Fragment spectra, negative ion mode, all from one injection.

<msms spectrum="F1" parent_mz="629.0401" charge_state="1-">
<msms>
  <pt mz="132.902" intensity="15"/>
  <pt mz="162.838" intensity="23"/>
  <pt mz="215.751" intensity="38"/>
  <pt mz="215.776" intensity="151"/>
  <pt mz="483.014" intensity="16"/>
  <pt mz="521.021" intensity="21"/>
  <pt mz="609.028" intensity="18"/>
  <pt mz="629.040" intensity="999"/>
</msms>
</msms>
Reads as inorganic or metal-containing ion. Confidence 0.65. tR 6.7 min.

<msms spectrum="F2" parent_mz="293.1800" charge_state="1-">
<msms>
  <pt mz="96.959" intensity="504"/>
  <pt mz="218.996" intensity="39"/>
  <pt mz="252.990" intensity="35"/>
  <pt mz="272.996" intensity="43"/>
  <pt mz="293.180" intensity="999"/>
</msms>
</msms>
Likely formula C14H30O4S ([M-H]-, ion C14H29O4S-). tR 6.4 min.

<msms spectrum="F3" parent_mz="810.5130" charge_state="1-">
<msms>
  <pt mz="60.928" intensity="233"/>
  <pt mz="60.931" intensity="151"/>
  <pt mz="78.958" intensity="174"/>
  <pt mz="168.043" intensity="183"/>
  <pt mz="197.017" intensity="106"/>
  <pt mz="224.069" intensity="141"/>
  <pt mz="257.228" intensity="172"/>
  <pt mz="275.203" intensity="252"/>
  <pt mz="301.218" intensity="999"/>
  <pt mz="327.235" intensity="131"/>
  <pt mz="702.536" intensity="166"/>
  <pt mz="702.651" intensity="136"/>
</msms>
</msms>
Ion formula probably C47H73NO8P-. This ion alone may not settle the call. Confidence 0.71. tR 7.5 min.

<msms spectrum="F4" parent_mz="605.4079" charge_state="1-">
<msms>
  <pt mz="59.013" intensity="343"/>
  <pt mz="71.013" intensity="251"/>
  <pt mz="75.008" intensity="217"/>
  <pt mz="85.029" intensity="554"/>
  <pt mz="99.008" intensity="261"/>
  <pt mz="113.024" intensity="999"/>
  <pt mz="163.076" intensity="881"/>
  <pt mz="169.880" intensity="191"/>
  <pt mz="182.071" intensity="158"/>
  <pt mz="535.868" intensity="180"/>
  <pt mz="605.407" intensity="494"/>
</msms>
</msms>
Ion formula C35H57O8-; adduct and structure open. This scan alone may not settle the call. tR 7.5 min.

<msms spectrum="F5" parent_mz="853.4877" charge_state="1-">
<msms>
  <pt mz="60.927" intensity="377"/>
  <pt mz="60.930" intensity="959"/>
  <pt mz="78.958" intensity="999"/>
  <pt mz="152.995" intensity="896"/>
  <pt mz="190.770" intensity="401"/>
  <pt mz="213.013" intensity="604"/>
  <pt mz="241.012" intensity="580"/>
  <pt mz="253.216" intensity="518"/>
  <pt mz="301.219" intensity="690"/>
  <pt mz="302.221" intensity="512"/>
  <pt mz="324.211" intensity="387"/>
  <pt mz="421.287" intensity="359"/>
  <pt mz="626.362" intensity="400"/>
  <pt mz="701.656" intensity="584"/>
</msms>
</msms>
Ion formula probably C45H74O13P-. The spectrum may be mixed. tR 7.6 min.

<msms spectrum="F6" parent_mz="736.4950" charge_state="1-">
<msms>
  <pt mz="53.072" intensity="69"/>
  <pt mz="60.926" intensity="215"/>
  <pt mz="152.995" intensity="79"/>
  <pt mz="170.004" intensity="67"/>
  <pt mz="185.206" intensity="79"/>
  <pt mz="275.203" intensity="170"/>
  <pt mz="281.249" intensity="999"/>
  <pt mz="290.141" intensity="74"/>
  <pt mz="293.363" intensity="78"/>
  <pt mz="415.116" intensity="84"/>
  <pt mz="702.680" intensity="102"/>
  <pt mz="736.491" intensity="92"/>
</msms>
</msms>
Tentatively the lipid PE 36:5 (C41H72NO8P, [M-H]-). This scan alone may not settle the call. Confidence 0.66. tR 7.5 min.

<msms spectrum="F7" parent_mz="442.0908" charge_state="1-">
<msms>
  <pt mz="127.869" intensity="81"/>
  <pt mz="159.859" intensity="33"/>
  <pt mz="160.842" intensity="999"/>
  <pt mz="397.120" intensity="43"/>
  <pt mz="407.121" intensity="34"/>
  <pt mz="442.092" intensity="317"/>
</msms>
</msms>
Reads as inorganic or metal-containing ion. Confidence 0.80. tR 6.5 min.

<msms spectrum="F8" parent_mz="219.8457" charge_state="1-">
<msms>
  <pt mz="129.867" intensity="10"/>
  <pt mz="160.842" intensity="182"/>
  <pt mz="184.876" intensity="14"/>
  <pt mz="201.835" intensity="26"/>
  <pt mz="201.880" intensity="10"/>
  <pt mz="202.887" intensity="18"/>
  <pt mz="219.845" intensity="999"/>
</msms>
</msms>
Reads as inorganic or metal-containing ion. Confidence 0.80. tR 5.3 min.

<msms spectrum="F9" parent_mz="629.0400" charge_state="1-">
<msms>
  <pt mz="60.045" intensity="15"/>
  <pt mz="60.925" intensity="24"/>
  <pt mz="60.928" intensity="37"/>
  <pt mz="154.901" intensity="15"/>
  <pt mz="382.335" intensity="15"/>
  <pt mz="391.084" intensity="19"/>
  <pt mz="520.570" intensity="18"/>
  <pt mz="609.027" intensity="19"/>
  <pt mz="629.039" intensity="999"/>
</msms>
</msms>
Reads as inorganic or metal-containing ion. This scan alone may not settle the call. Confidence 0.78. tR 5.0 min.

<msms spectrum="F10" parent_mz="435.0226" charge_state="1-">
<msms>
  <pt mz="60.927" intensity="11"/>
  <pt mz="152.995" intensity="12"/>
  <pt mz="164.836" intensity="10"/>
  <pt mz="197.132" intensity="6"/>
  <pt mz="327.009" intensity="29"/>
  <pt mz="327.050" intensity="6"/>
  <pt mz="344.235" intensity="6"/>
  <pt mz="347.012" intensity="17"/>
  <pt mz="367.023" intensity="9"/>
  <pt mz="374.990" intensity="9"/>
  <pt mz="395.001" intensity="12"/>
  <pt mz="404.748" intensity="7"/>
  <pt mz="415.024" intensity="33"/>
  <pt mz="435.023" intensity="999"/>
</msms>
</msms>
Reads as inorganic or metal-containing ion. This scan alone may not settle the call. Confidence 0.78. tR 6.9 min.

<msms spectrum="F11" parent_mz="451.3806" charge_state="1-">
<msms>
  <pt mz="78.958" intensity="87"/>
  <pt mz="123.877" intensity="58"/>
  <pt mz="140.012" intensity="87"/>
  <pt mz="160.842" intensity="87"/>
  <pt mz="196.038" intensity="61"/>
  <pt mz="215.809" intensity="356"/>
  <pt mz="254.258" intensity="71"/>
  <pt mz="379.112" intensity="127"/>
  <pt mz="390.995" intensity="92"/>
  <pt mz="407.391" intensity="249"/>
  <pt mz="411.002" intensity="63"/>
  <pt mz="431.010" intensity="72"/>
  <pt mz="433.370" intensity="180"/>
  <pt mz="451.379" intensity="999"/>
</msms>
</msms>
Precursor loses CO2 to 407.391. Ion formula probably C28H51O4-. tR 4.6 min.

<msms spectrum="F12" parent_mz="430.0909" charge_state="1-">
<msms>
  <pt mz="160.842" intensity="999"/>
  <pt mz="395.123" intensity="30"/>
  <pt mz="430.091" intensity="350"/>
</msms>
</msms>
Reads as inorganic or metal-containing ion. Confidence 0.80. tR 6.5 min.

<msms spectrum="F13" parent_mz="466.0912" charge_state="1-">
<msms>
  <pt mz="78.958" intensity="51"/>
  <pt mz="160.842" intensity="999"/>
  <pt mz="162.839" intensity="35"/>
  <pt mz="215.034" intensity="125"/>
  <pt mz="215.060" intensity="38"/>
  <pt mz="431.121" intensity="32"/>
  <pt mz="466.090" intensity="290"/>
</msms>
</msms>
Reads as inorganic or metal-containing ion. Confidence 0.80. tR 5.4 min.

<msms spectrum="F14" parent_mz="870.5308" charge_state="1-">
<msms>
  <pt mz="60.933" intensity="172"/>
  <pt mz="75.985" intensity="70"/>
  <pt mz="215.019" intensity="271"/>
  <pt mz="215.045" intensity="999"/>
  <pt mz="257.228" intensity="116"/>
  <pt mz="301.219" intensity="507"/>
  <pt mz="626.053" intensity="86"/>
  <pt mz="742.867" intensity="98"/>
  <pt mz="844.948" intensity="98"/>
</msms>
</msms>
Tentatively the lipid PC 40:10 (C48H76NO8P, [M+HCOO]-). Confidence 0.51. tR 7.5 min.

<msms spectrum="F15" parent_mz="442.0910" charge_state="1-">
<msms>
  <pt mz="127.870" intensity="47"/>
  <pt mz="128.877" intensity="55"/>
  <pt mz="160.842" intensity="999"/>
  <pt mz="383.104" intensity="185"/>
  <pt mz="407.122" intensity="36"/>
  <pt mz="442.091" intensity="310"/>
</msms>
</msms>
Reads as inorganic or metal-containing ion. This scan alone may not settle the call. Confidence 0.78. tR 5.9 min.

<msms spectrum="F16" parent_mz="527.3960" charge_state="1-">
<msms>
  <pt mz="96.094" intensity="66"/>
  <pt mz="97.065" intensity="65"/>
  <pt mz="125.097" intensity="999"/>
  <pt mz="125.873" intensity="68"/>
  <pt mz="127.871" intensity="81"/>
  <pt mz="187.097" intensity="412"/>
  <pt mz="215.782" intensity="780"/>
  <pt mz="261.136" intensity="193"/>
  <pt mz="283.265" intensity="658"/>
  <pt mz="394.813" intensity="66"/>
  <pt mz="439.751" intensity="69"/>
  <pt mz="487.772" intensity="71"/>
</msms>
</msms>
Ion formula probably C30H55O7-. tR 6.7 min.

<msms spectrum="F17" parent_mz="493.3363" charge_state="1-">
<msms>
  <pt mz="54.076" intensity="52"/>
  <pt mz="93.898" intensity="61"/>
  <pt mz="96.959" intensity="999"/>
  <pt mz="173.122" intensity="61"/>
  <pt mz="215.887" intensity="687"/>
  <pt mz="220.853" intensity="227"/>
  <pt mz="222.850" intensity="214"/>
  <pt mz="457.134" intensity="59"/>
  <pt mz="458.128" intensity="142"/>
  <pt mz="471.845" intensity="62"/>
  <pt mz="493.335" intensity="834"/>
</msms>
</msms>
Ion formula probably C29H49O4S-. tR 7.1 min.

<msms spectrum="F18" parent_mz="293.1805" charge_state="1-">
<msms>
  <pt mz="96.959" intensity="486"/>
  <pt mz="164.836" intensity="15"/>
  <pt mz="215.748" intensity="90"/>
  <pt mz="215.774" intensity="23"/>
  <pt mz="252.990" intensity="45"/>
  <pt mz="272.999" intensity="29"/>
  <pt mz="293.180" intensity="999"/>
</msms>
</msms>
Likely formula C14H30O4S ([M-H]-, ion C14H29O4S-). tR 6.8 min.

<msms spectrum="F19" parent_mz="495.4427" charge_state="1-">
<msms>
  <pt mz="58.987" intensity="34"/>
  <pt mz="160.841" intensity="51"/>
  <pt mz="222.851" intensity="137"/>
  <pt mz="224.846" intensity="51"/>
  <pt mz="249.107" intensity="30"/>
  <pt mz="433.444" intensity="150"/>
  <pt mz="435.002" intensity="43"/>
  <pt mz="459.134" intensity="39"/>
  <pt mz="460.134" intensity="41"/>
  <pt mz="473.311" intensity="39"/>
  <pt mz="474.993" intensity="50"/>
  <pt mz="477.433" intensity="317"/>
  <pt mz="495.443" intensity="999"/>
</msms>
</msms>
Precursor loses H2O to 477.433. Likely formula C31H60O4 ([M-H]-, ion C31H59O4-). tR 7.6 min.

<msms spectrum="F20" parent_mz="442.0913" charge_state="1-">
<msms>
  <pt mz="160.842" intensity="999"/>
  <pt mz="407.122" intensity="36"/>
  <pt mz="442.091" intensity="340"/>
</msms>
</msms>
Reads as inorganic or metal-containing ion. This scan alone may not settle the call. Confidence 0.78. tR 6.3 min.

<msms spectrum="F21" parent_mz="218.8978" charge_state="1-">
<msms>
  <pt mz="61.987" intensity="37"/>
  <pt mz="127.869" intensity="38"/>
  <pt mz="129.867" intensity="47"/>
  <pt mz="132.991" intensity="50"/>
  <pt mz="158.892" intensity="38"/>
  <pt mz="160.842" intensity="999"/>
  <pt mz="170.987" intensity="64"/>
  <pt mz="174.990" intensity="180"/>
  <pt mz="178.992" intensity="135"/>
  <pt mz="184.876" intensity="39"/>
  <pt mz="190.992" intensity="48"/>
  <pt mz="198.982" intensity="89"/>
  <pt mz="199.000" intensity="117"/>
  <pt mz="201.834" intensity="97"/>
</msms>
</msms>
Reads as inorganic or metal-containing ion. Confidence 0.80. tR 6.2 min.

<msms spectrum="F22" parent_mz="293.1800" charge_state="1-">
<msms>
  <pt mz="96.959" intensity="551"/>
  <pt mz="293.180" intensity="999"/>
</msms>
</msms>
Likely formula C14H30O4S ([M-H]-, ion C14H29O4S-). tR 5.9 min.

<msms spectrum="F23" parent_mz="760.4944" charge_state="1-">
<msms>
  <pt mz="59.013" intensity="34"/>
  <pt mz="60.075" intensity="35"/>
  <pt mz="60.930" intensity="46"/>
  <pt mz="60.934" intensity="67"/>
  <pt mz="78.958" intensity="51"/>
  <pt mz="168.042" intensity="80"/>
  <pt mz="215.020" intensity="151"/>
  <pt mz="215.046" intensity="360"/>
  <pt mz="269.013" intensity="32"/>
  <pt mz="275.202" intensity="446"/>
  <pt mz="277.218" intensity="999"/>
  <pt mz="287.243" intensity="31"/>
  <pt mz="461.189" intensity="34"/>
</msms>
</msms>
Ion formula probably C43H71NO8P-. This ion alone may not settle the call. Confidence 0.81. tR 7.3 min.

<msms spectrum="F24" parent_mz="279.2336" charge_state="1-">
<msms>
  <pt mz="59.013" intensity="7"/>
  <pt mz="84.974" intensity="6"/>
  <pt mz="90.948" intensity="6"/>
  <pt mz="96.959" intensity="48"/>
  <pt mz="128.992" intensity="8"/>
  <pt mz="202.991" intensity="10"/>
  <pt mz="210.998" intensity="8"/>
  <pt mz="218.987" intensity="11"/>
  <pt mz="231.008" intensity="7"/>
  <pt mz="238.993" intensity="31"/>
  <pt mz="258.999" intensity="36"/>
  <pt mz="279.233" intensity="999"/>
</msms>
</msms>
Ion formula probably C18H31O2-. tR 5.0 min.

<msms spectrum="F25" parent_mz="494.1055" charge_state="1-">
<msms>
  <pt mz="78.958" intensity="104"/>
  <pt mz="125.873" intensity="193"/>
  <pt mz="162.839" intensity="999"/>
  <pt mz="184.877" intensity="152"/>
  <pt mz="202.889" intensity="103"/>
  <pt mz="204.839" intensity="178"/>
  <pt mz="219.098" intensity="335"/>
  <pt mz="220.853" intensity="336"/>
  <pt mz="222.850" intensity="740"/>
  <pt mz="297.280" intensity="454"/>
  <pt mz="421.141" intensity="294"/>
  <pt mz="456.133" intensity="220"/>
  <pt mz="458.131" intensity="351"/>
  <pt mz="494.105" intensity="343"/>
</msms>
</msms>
Reads as inorganic or metal-containing ion. Confidence 0.80. tR 5.6 min.

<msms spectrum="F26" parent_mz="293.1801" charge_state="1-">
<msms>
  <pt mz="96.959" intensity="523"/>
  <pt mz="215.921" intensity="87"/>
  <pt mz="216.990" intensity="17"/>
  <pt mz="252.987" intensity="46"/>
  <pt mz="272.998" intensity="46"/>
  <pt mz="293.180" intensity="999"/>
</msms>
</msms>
Likely formula C14H30O4S ([M-H]-, ion C14H29O4S-). tR 6.3 min.

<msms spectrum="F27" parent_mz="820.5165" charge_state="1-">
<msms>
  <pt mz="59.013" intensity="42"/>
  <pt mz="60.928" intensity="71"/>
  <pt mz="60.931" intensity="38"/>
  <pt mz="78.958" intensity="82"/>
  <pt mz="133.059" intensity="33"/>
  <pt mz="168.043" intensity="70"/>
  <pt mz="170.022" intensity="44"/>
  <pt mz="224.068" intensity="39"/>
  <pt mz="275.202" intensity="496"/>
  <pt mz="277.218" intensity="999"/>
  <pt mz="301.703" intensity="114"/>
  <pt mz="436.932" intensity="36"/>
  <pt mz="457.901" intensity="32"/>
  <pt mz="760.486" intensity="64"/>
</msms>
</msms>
Likely formula C44H74NO8P ([M+HCOO]-, ion C45H75NO10P-). Confidence 0.81. tR 7.3 min.

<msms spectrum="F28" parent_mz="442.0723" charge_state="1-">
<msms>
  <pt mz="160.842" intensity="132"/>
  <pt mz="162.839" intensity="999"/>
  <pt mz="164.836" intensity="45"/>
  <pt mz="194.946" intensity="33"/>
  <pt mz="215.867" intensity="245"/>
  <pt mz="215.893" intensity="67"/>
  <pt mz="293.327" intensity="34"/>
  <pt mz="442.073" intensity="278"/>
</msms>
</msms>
Reads as inorganic or metal-containing ion. Confidence 0.65. tR 5.5 min.

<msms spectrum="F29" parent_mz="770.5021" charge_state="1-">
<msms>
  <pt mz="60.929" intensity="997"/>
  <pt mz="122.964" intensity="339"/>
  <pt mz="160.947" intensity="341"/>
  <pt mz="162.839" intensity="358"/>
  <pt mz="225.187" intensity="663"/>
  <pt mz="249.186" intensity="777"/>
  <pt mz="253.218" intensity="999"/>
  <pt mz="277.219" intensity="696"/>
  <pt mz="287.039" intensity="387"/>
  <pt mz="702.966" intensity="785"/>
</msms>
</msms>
Ion formula probably C41H73NO10P-. This scan alone may not settle the call. tR 7.6 min.

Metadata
Sample origin: Danio rerio
Mass spectrometer: Thermo Q Exactive HF-X Orbitrap
Preparation in this study: Whole zebrafish (4 weeks) homogenized in MTBE/methanol/water; upper phase dried, reconstituted in IPA. Reversed-phase C18 UPLC, Q Exactive, positive/negative switching, data-dependent MS/MS; LipidSearch.
Study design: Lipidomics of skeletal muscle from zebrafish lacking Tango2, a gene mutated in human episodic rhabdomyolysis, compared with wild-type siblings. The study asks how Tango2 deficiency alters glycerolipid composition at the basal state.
Sample metadata: genotype: tango2 mutant; material: muscle; method: reversed phase C18, positive/negative switching, lipidomics; time: 4 weeks
Study: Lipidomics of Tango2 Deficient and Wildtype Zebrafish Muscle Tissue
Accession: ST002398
